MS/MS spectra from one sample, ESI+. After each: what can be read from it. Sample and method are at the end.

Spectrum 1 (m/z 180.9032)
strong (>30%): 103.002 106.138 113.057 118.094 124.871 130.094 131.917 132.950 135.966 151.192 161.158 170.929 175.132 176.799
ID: No confident formula. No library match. Elutes at 0.6 min. Energy setting: 15.

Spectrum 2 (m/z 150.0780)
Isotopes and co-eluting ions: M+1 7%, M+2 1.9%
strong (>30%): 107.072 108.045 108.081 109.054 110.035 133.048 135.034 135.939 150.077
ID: Ion formula probably C6H8N5+. This scan alone may not settle the call. Some main peaks are unassigned, so the spectrum may be mixed. Elutes at 0.7 min. Energy setting: 15.

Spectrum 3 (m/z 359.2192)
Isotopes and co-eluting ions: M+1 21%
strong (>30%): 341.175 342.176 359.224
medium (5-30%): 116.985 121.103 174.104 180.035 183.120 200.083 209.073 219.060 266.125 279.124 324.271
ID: No confident formula. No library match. Elutes at 7.4 min. Energy setting: 15.

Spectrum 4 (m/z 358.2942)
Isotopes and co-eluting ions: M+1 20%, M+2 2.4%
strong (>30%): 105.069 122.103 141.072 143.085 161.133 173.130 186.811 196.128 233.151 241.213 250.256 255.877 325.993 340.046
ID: No confident formula. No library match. Elutes at 7.6 min. Energy setting: 15.

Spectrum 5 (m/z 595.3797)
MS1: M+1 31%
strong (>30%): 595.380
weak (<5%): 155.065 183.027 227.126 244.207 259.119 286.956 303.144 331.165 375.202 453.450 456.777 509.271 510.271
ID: Ion formula probably C31H56NaO9+. This ion alone may not settle the call. Elutes at 9.0 min. Energy setting: 15.

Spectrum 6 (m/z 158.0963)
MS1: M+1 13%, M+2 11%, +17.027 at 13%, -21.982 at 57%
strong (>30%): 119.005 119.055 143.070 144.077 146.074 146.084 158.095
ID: Ion formula probably C11H12N+. May be an in-source fragment. Some main peaks are unassigned, so the spectrum may be mixed. Elutes at 10.1 min. Energy setting: 15.

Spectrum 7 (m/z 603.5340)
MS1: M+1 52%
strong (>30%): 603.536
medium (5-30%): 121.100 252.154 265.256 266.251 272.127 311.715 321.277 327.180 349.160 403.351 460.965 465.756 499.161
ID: Ion formula probably C39H71O4+. Elutes at 10.8 min. Energy setting: 15.

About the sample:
Mass spectrometer: Waters SYNAPT G2-S
